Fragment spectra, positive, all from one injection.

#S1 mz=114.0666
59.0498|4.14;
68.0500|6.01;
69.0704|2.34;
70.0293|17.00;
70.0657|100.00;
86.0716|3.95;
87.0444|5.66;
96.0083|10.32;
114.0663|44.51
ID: Ion C4H8N3O+, likely [M+H]+ of C4H7N3O; structure open. Elutes at 2.5 min.

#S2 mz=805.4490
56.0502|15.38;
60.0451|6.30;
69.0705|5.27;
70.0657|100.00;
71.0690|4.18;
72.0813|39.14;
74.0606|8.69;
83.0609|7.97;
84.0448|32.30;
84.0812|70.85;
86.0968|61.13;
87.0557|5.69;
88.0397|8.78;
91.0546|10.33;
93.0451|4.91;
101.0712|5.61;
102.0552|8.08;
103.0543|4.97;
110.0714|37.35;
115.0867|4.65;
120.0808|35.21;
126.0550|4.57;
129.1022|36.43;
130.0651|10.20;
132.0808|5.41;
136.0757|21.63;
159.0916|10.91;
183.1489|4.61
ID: Fragments with one fitting formula: 159.0916 C10H11N2+, 132.0808 C9H10N+, 130.0651 C9H8N+, 120.0808 C8H10N+, 110.0714 C5H8N3+, 102.0552 C4H8NO2+, 101.0712 C4H9N2O+, 91.0546 C7H7+, 88.0397 C3H6NO2+, 87.0557 C3H7N2O+, 86.0968 C5H12N+, 84.0812 C5H10N+, 84.0448 C4H6NO+, 83.0609 C4H7N2+, 74.0606 C3H8NO+, 72.0813 C4H10N+, 70.0657 C4H8N+, 69.0705 C5H9+, 60.0451 C2H6NO+, 56.0502 C3H6N+. Elutes at 2.5 min.

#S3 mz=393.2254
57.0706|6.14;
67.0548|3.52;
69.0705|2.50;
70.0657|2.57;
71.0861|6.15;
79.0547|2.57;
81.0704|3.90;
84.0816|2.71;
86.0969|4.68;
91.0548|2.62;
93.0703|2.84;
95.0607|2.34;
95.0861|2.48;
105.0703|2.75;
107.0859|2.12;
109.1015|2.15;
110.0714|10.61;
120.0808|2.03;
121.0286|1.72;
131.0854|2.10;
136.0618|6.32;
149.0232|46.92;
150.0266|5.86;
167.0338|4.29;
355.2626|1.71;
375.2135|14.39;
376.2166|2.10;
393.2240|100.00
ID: [M+Na]+ of C20H34O6; best candidate, uncertain: 6-keto-PGF1a, CCCCCC(O)C=CC1C(O)CC(O)C1CC(=O)CCCCC(=O)O. A better scan would help confirm this. Estimated probability 0.55. Elutes at 2.5 min.
Chance of each structure for C20H34O6 [M+Na]+: 0.55 6-keto-PGF1a, CCCCCC(O)C=CC1C(O)CC(O)C1CC(=O)CCCCC(=O)O | 0.10 TXB2, CCCCCC(O)C=CC1OC(O)CC(O)C1CC=CCCCC(=O)O | 0.05 19R-Hydroxy-PGE1, CC(O)CCCC(O)C=CC1C(O)CC(=O)C1CCCCCCC(=O)O | 0.30 not listed
Assigned peaks: m/z 393.2240 C20H34NaO6+ (precursor) | m/z 375.2135 C20H32NaO5+ (loss of H2O) | m/z 167.0338 C8H7O4+ | m/z 149.0232 C8H5O3+ | m/z 131.0854 C10H11+ | m/z 109.1015 C8H13+ | m/z 107.0859 C8H11+ | m/z 105.0703 C8H9+ | m/z 95.0861 C7H11+ | m/z 93.0703 C7H9+ | m/z 91.0548 C7H7+ | m/z 81.0704 C6H9+ | m/z 79.0547 C6H7+ | m/z 71.0861 C5H11+ | m/z 69.0705 C5H9+ | m/z 67.0548 C5H7+ | m/z 57.0706 C4H9+

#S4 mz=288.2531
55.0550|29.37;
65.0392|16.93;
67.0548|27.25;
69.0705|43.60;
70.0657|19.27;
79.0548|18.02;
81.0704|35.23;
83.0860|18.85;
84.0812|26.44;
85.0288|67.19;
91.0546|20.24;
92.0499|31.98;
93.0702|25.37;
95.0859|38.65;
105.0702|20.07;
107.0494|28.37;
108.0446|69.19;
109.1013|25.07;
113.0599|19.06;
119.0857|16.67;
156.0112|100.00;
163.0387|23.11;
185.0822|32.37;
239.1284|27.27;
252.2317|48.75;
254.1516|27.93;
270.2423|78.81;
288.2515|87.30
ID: Losses from the precursor: H2O to 270.2423, 2 H2O to 252.2317. Fragments with one fitting formula: 85.0288 C4H5O2+, 84.0812 C5H10N+, 83.0860 C6H11+, 81.0704 C6H9+, 79.0548 C6H7+, 70.0657 C4H8N+, 69.0705 C5H9+, 67.0548 C5H7+, 65.0392 C5H5+, 55.0550 C4H7+. Elutes at 2.5 min.

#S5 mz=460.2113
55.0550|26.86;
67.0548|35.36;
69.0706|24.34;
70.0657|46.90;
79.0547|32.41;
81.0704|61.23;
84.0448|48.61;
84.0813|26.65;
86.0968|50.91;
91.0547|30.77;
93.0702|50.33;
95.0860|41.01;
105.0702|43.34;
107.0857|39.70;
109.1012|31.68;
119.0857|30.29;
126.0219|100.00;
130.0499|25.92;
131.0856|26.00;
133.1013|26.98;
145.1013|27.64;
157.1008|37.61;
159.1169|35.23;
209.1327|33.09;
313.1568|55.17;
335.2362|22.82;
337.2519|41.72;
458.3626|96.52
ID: Fragments with one fitting formula: 159.1169 C12H15+, 157.1008 C12H13+, 145.1013 C11H13+, 133.1013 C10H13+, 131.0856 C10H11+, 130.0499 C5H8NO3+, 119.0857 C9H11+, 109.1012 C8H13+, 107.0857 C8H11+, 105.0702 C8H9+, 95.0860 C7H11+, 93.0702 C7H9+, 91.0547 C7H7+, 86.0968 C5H12N+, 84.0813 C5H10N+, 84.0448 C4H6NO+, 81.0704 C6H9+, 79.0547 C6H7+, 70.0657 C4H8N+, 69.0706 C5H9+, 67.0548 C5H7+, 55.0550 C4H7+. Elutes at 2.5 min.

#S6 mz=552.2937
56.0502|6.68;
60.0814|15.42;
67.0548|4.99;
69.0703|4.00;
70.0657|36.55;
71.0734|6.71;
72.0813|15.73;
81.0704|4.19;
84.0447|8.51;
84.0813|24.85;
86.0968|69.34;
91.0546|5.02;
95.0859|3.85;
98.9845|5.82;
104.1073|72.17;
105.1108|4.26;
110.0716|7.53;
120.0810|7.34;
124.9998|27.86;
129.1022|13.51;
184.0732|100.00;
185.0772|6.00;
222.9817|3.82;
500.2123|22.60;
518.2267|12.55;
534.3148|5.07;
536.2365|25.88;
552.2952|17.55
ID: Fragments with one fitting formula: 120.0810 C8H10N+, 104.1073 C5H14NO+, 91.0546 C7H7+, 86.0968 C5H12N+, 84.0813 C5H10N+, 84.0447 C4H6NO+, 72.0813 C4H10N+, 70.0657 C4H8N+, 60.0814 C3H10N+, 56.0502 C3H6N+. Elutes at 2.5 min.

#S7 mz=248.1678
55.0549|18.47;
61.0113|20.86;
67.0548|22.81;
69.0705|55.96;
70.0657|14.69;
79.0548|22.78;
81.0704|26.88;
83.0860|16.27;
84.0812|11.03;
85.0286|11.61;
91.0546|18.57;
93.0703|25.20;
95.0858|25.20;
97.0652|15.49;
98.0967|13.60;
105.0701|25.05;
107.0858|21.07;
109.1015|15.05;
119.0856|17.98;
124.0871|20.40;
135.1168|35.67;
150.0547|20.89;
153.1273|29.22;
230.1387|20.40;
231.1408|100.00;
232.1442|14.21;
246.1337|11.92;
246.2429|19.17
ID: Composition C12H26NO2S+; not identified further. A better scan would help confirm this. Estimated probability 0.95. Elutes at 2.5 min.
Assigned peaks: m/z 231.1408 C12H23O2S+ (loss of NH3) | m/z 153.1273 C10H17O+ (loss of C2H9NOS) | m/z 135.1168 C10H15+ (loss of C2H11NO2S) | m/z 119.0856 C9H11+ (loss of C3H15NO2S) | m/z 109.1015 C8H13+ (loss of C4H13NO2S) | m/z 107.0858 C8H11+ (loss of C4H15NO2S) | m/z 105.0701 C8H9+ (loss of C4H17NO2S) | m/z 98.0967 C6H12N+ (loss of C6H14O2S) | m/z 97.0652 C6H9O+ (loss of C6H17NOS) | m/z 95.0858 C7H11+ (loss of C5H15NO2S) | m/z 93.0703 C7H9+ (loss of C5H17NO2S) | m/z 91.0546 C7H7+ (loss of C5H19NO2S) | m/z 85.0286 C4H5O2+ (loss of C8H21NS) | m/z 84.0812 C5H10N+ (loss of C7H16O2S) | m/z 83.0860 C6H11+ (loss of C6H15NO2S) | m/z 81.0704 C6H9+ (loss of C6H17NO2S) | m/z 79.0548 C6H7+ (loss of C6H19NO2S) | m/z 70.0657 C4H8N+ (loss of C8H18O2S) | m/z 69.0705 C5H9+ (loss of C7H17NO2S) | m/z 67.0548 C5H7+ (loss of C7H19NO2S) | m/z 61.0113 C2H5S+ (loss of C10H21NO2) | m/z 55.0549 C4H7+ (loss of C8H19NO2S)

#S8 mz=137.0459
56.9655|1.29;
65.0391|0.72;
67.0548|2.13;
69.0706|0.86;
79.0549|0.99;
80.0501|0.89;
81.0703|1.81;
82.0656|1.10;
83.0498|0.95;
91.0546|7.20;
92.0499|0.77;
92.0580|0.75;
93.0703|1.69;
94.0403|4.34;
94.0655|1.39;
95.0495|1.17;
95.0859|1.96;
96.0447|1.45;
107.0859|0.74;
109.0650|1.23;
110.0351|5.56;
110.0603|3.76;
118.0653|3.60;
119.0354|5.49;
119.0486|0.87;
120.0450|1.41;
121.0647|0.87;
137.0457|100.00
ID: Ion C5H5N4O+, likely [M+H]+ of C5H4N4O; structure open. Elutes at 2.6 min.

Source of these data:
Source: Mus musculus
MS platform: Q Exactive Plus
Time: 17 days after infection
Treatment: infected, carnitine
Strain: C3H/HeJ
Health: acute Chagas disease
Material: liver
Method: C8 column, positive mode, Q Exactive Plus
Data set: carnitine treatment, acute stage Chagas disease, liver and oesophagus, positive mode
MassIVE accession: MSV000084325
